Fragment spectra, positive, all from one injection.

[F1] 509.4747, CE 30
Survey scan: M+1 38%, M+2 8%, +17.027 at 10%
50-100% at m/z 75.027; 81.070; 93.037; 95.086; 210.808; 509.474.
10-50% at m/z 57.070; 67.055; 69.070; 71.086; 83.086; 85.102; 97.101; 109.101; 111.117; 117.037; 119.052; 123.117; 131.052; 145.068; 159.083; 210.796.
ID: Ranked ion formulas (unconfirmed): C33H65OS+ (score 0.53, explains 77%). Top candidate: [M+H]+ of C33H64OS. Assuming C33H65OS+: main product ions: 159.083 C8H15OS+, 145.068 C7H13OS+, 131.052 C6H11OS+, 123.117 C9H15+, 119.052 C5H11OS+, 117.037 C5H9OS+, 111.117 C8H15+, 109.101 C8H13+, 97.101 C7H13+, 95.086 C7H11+, 93.037 C3H9OS+, 85.102 C6H13+, 83.086 C6H11+, 81.070 C6H9+, 75.027 C3H7S+, 71.086 C5H11+, 69.070 C5H9+, 67.055 C5H7+, 57.070 C4H9+. Eluted at 1418 s.

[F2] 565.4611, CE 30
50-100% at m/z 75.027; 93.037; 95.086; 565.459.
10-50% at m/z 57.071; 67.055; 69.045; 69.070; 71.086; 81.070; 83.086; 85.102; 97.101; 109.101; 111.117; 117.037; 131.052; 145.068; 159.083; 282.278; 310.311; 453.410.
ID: Small ions: 111.117 C8H15+, 109.101 C8H13+, 97.101 C7H13+, 95.086 C7H11+, 85.102 C6H13+, 83.086 C6H11+, 81.070 C6H9+, 71.086 C5H11+, 69.070 C5H9+, 69.045 C3H5N2+, 67.055 C5H7+. The spectrum may be mixed. Eluted at 1418 s.

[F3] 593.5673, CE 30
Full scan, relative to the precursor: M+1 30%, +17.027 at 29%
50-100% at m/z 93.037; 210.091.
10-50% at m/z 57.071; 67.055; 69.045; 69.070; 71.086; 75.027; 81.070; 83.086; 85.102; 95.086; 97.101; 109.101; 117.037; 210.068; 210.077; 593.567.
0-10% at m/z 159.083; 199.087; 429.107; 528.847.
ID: Small ions: 109.101 C8H13+, 97.101 C7H13+, 95.086 C7H11+, 85.102 C6H13+, 83.086 C6H11+, 81.070 C6H9+, 69.070 C5H9+, 69.045 C3H5N2+, 67.055 C5H7+. Eluted at 1418 s.

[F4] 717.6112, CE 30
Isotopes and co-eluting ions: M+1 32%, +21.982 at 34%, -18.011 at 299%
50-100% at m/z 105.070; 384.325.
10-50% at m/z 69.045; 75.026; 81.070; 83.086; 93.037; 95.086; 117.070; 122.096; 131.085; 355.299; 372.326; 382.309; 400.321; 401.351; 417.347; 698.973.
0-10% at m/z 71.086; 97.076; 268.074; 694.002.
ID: Small ions: 131.085 C10H11+, 122.096 C8H12N+, 117.070 C9H9+, 105.070 C8H9+, 97.076 C5H9N2+, 95.086 C7H11+, 83.086 C6H11+, 81.070 C6H9+. Eluted at 1420 s.

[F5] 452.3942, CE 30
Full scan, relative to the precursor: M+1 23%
50-100% at m/z 89.060; 133.086; 211.215.
10-50% at m/z 57.071 [C4H9+]; 155.070 [C8H11O3+]; 163.132 [C8H19O3+]; 239.148 [C10H23O6+].
0-10% at m/z 50.062; 52.982; 69.070 [C5H9+]; 71.086 [C5H11+]; 78.956; 83.086 [C6H11+]; 145.122 [C8H17O2+]; 177.112; 191.892; 217.107; 301.330; 310.818; 311.872; 326.814; 434.473.
ID: Likely CCCCCCCCCCCCCCOCCOCCOCCOCCOCCO or a close isomer (C24H50O6, [M+NH4]+). Likely class: Organooxygen compounds. This scan alone may not settle the call. (p = 0.70). Eluted at 1419 s.
Ranked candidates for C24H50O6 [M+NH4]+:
0.70 CCCCCCCCCCCCCCOCCOCCOCCOCCOCCO
0.30 something else

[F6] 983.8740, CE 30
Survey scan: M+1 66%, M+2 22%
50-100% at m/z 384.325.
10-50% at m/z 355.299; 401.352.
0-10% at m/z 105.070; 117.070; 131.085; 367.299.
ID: Small ions: 131.085 C10H11+, 105.070 C8H9+. Eluted at 1419 s.

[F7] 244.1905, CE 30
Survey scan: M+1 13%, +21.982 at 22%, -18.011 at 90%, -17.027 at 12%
50-100% at m/z 83.086 [C6H11+]; 107.967; 163.148 [C12H19+ (CH7NO3 lost)]; 226.180 [C13H24NO2+ (H2O lost)].
10-50% at m/z 55.948; 69.071 [C5H9+]; 72.006; 72.896; 81.070 [C6H9+]; 95.086 [C7H11+]; 97.101 [C7H13+]; 107.086 [C8H11+]; 121.101 [C9H13+]; 123.117 [C9H15+]; 154.122 [C9H16NO+ (C4H10O2 lost)]; 181.159 [C12H21O+ (CH5NO2 lost)]; 209.152; 215.881.
ID: Ion C13H26NO3+, likely [M+H]+ of C13H25NO3; structure open. (p = 0.88). Eluted at 1418 s.
Ranked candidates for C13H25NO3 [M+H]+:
0.12 13-amino-13-oxotridecanoic acid, NC(=O)CCCCCCCCCCCC(=O)O (in silico)
0.88 something else

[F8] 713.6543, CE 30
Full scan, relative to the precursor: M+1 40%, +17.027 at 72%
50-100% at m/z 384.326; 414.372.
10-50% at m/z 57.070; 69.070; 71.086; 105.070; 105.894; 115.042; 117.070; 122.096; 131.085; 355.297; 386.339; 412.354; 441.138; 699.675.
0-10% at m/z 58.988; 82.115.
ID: Small ions: 131.085 C10H11+, 122.096 C8H12N+, 117.070 C9H9+, 105.070 C8H9+, 71.086 C5H11+, 69.070 C5H9+. Eluted at 1416 s.

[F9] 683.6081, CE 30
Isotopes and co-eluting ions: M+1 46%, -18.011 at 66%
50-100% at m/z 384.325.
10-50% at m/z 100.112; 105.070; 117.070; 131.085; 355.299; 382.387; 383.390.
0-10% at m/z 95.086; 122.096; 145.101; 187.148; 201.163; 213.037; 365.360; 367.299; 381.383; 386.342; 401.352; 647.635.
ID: Small ions: 145.101 C11H13+, 131.085 C10H11+, 122.096 C8H12N+, 117.070 C9H9+, 105.070 C8H9+, 100.112 C6H14N+. Eluted at 1418 s.

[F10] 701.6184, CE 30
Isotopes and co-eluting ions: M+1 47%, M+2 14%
50-100% at m/z 384.325 [C24H43NNaO+].
10-50% at m/z 105.070 [C8H9+]; 131.085 [C10H11+]; 355.299; 401.352 [C24H46N2NaO+].
0-10% at m/z 117.070 [C9H9+]; 122.096 [C8H12N+]; 145.101 [C11H13+]; 367.299.
ID: Ion formula probably C42H82N2NaO4+. Another ion of the same compound would help confirm this. (p = 0.67). Eluted at 1418 s.

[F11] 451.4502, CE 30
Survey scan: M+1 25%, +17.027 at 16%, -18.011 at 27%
50-100% at m/z 97.101 [C7H13+]; 210.790; 210.805.
10-50% at m/z 55.055 [C4H7+]; 57.070 [C4H9+]; 67.055 [C5H7+]; 69.070 [C5H9+]; 71.086 [C5H11+]; 75.026; 75.029; 81.070 [C6H9+]; 83.086 [C6H11+]; 85.101 [C6H13+]; 93.037; 95.086 [C7H11+]; 109.101 [C8H13+]; 111.117 [C8H15+]; 123.117 [C9H15+]; 210.779; 283.031; 367.880; 389.286.
ID: Ion formula probably C30H59O2+. (p = 0.74). Eluted at 1419 s.
Ranked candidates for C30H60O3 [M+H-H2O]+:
0.07 23-hydroxytriacontanoic acid, CCCCCCCC(O)CCCCCCCCCCCCCCCCCCCCCC(=O)O
0.93 something else

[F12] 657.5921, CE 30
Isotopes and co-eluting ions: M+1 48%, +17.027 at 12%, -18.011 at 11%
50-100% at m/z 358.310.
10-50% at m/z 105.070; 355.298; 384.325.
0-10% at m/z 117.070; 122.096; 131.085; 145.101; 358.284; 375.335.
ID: Ion formula probably C42H77N2O3+. Eluted at 1417 s.

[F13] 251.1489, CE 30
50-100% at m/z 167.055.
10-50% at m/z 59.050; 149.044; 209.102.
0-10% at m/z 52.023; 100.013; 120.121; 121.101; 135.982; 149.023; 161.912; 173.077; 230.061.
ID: Reads as siloxane background ion. (p = 0.95). Eluted at 1416 s.

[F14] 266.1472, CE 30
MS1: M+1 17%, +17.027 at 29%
50-100% at m/z 221.126 [C10H18N2NaO2+ (CH3NO lost)]; 266.147 [precursor].
0-10% at m/z 59.892; 127.112 [C8H15O+]; 247.956.
ID: Ion formula probably C11H21N3NaO3+. (p = 0.67). Eluted at 1420 s.

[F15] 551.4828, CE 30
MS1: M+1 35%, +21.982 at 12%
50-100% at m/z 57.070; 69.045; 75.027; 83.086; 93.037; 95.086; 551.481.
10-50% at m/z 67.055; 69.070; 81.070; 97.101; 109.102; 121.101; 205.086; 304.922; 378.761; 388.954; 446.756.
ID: Small ions: 121.101 C9H13+, 109.102 C8H13+, 97.101 C7H13+, 95.086 C7H11+, 83.086 C6H11+, 81.070 C6H9+, 69.070 C5H9+, 69.045 C3H5N2+. Eluted at 1416 s.

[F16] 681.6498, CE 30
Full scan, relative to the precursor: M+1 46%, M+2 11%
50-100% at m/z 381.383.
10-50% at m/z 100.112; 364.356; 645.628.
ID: The ion is C42H85N2O4+. Eluted at 1417 s.

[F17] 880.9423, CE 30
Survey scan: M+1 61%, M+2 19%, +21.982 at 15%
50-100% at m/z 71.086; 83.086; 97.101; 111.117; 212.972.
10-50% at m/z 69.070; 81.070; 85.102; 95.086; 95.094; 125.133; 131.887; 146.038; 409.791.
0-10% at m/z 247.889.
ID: Small ions: 125.133 C9H17+, 111.117 C8H15+, 97.101 C7H13+, 95.086 C7H11+, 85.102 C6H13+, 83.086 C6H11+, 81.070 C6H9+, 71.086 C5H11+, 69.070 C5H9+. Eluted at 1417 s.

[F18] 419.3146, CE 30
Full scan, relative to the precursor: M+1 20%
50-100% at m/z 71.086 [C5H11+]; 149.023 [C8H5O3+]; 210.189.
10-50% at m/z 57.070 [C4H9+]; 69.070 [C5H9+]; 81.070 [C6H9+]; 85.102 [C6H13+]; 95.086 [C7H11+]; 101.094; 144.909; 210.202; 282.778.
0-10% at m/z 59.088; 109.101 [C8H13+]; 159.040; 315.952.
ID: The ion is C26H43O4+. This scan alone may not settle the call. (p = 0.98). Eluted at 1418 s.

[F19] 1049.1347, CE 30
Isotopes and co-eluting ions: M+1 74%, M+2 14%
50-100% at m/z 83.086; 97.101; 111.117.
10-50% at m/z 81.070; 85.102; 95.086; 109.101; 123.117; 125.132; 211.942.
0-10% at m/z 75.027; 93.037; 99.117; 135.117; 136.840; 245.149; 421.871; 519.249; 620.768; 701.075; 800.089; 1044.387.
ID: Small ions: 135.117 C10H15+, 125.132 C9H17+, 123.117 C9H15+, 111.117 C8H15+, 109.101 C8H13+, 99.117 C7H15+, 97.101 C7H13+, 95.086 C7H11+, 85.102 C6H13+, 83.086 C6H11+, 81.070 C6H9+. Eluted at 1417 s.

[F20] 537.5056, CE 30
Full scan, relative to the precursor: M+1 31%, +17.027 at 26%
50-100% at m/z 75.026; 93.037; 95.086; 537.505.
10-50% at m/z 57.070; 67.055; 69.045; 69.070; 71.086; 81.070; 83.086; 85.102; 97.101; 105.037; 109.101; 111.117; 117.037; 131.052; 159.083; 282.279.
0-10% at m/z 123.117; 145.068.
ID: Small ions: 123.117 C9H15+, 111.117 C8H15+, 109.101 C8H13+, 97.101 C7H13+, 95.086 C7H11+, 85.102 C6H13+, 83.086 C6H11+, 81.070 C6H9+, 69.070 C5H9+, 69.045 C3H5N2+, 67.055 C5H7+. Ranked ion formulas (unconfirmed): C35H69OS+ (score 0.41, explains 77%). Eluted at 1419 s.

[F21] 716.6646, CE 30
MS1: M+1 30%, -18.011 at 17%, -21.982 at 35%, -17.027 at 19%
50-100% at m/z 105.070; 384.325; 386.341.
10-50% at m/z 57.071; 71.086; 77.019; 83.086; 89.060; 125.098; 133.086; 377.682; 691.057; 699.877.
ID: Small ions: 133.086 C6H13O3+, 105.070 C8H9+, 83.086 C6H11+, 71.086 C5H11+. Often a marker: 133.086 (polyethylene glycol unit); isomers are possible. Eluted at 1417 s.

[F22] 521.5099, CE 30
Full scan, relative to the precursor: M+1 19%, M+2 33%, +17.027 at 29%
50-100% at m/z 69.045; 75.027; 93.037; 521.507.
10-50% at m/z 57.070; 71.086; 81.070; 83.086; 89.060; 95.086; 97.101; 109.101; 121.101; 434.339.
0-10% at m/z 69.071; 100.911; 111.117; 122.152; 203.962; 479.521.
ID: Small ions: 121.101 C9H13+, 111.117 C8H15+, 109.101 C8H13+, 97.101 C7H13+, 95.086 C7H11+, 89.060 C4H9O2+, 83.086 C6H11+, 81.070 C6H9+, 71.086 C5H11+, 69.045 C3H5N2+. Eluted at 1418 s.

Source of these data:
Instrument: Thermo Q Exactive HF-X Orbitrap
Study design: Lipidomics of plasma lipoprotein fractions separated by size exclusion chromatography from transgenic mice carrying human PNPLA3 I148M or wild-type PNPLA3. The aim is to compare triglyceride abundance across VLDL fractions to assess VLDL secretion differences.
Preparation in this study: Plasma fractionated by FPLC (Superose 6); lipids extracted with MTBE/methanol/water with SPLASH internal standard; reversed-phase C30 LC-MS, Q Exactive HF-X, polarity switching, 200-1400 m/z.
This injection: method: reversed phase C30, polarity switching; run type: pooled QC; material: Blood (plasma); sample source: Plasma VLDL Fraction
Project: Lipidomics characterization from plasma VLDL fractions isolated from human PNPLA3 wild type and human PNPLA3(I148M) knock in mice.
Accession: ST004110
